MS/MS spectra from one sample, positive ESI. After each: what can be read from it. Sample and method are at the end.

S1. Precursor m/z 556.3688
73.065[979] <C4H9O+>
87.044[157] <C4H7O2+>
145.086[1000] <C7H13O3+>
146.089[43]
Best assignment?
Ion C26H54NO11+, likely [M+NH4]+ of C26H50O11; structure open. Estimated probability 0.73. RT = 1076 s

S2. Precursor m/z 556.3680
73.065[1000] <C4H9O+>
87.044[176] <C4H7O2+>
145.086[1000] <C7H13O3+>
Identity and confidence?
Ion C26H54NO11+, likely [M+NH4]+ of C26H50O11; structure open. Estimated probability 0.74. RT = 1085 s

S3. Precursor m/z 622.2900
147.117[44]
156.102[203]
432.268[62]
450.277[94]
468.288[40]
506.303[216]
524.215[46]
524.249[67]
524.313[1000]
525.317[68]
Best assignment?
Mass differences fit H3PO4 to 524.313. Small ions: 156.102 C8H14NO2+. RT = 1085 s

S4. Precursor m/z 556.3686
73.065[970] <C4H9O+>
87.044[139] <C4H7O2+>
145.086[1000] <C7H13O3+>
What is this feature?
Ion C26H54NO11+, likely [M+NH4]+ of C26H50O11; structure open. Estimated probability 0.74. RT = 1086 s

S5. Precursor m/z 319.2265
95.086[84] <C7H11+>
109.101[155] <C8H13+>
133.101[83] <C10H13+>
145.101[83] <C11H13+>
147.117[595] <C11H15+>
174.149[106]
191.143[102] <C13H19O+>
199.149[181] <C15H19+>
217.123[92]
229.195[128] <C17H25+>
231.211[275] <C17H27+>
245.153[148] <C16H21O2+>
245.226[140] <C18H29+>
255.211[628] <C19H27+>
273.221[1000] <C19H29O+>
287.166[114]
301.217[215] <C20H29O2+>
319.230[440] <precursor>
What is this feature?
Ion C20H31O3+, likely [M+H]+ of C20H30O3; structure open. Estimated probability 0.73. RT = 1091 s.
Possible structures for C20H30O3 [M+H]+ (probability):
Isosteviol, CC12CCC3C(CCC4C(C)(C(=O)O)CCCC34C)(CC1=O)C2, p=0.19
CC12CCC3C(CCC4C(C)(C(=O)O)CCCC43C)(C1)C(=O)C2, p=0.08
Steviol, C=C1CC23CCC4C(C)(C(=O)O)CCCC4(C)C2CCC1(O)C3, p=0.05
not listed, p=0.68

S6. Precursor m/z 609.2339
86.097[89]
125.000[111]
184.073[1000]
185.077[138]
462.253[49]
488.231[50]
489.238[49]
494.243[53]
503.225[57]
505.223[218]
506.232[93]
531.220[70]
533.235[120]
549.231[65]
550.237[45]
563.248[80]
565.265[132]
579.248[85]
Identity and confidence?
Small ions: 86.097 C5H12N+. Candidate ion formulas, none certain: C29H36F3N4O5S+, score 0.15. RT = 1092 s

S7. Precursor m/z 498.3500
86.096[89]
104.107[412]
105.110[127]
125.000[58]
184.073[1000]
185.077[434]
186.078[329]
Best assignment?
Small ions: 104.107 C5H14NO+, 86.096 C5H12N+. Often a marker: 104.107 (choline); isomers are possible. RT = 1094 s

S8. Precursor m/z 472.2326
81.070[110] <C6H9+>
95.085[148] <C7H11+>
109.101[96] <C8H13+>
121.101[82] <C9H13+>
123.117[151] <C9H15+>
137.132[246] <C10H17+>
191.179[104] <C14H23+>
208.024[84] <C9H6NO5+>
222.040[242] <C10H8NO5+>
236.018[123] <C10H6NO6+>
268.045[1000] <C11H10NO7+>
280.045[155] <C12H10NO7+>
316.081[99] <C16H14NO6+>
336.107[157] <C16H18NO7+>
348.108[241] <C17H18NO7+>
358.129[93] <C19H20NO6+>
390.155[148] <C20H24NO7+>
440.207[84] <C25H30NO6+>
Identity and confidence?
Ion C26H34NO7+, likely [M+H]+ of C26H33NO7; structure open. Estimated probability 0.89. RT = 1098 s

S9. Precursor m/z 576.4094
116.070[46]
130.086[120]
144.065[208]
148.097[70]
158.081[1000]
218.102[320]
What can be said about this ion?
Candidate ion formulas, none certain: C30H58NO9+, score 0.72. Assuming C30H58NO9+: fragments: 218.102 C9H16NO5+, 158.081 C7H12NO3+, 148.097 C6H14NO3+, 144.065 C6H10NO3+, 130.086 C6H12NO2+, 116.070 C5H10NO2+. RT = 1103 s

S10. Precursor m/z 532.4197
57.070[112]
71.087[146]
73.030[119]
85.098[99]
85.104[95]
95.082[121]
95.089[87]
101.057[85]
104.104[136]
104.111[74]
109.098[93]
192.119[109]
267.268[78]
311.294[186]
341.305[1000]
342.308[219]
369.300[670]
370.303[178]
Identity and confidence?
Small ions: 57.070 C4H9+. Candidate ion formulas, none certain: C29H58NO7+, score 0.12. RT = 1111 s

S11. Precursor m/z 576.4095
74.060[73]
116.070[52]
130.086[160]
144.065[221]
148.097[215]
158.081[1000] <C7H12NO3+>
159.085[68]
218.102[309] <C9H16NO5+>
Which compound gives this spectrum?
Tentative composition C30H58NO9+. A better scan would help confirm this. Estimated probability 0.86. RT = 1113 s

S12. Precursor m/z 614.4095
73.064[1000] <C4H9O+>
87.044[172] <C4H7O2+>
145.086[903] <C7H13O3+>
146.089[58]
Which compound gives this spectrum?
Ion C29H60NO12+, likely [M+NH4]+ of C29H56O12; structure open. Estimated probability 0.78. RT = 1116 s

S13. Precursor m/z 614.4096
73.065[1000] <C4H9O+>
87.044[179] <C4H7O2+>
145.086[871] <C7H13O3+>
146.089[59]
Identity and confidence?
Ion C29H60NO12+, likely [M+NH4]+ of C29H56O12; structure open. Estimated probability 0.78. RT = 1117 s

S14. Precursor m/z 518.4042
104.107[1000] <C5H14NO+>
105.110[48]
132.102[284] <C6H14NO2+>
518.405[308] <precursor>
What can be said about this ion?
[M+H]+ of C28H55NO7; a weak lead is LDGCC 18:0, CCCCCCCCCCCCCCCCCC(=O)OCC(O)COC(OCC[N+](C)(C)C)C(=O)[O-] or something close to it. Estimated probability 0.61. RT = 1119 s.
Possible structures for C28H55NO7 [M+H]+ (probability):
LDGCC 18:0, CCCCCCCCCCCCCCCCCC(=O)OCC(O)COC(OCC[N+](C)(C)C)C(=O)[O-], p=0.61
not listed, p=0.39

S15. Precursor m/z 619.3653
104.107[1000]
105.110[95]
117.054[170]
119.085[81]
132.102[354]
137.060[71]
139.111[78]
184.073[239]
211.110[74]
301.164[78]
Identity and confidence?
Tentative composition C29H56NaO12+. Another ion of the same compound would help confirm this. RT = 1120 s

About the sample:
Source given for the study: environmental samples
Acquired on: Q Exactive
Preparation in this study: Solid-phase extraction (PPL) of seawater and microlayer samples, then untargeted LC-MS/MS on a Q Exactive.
Sample metadata: setting: seaspray mesocosm; material: total organic matter; extract: solid-phase extraction (PPL)
Dataset: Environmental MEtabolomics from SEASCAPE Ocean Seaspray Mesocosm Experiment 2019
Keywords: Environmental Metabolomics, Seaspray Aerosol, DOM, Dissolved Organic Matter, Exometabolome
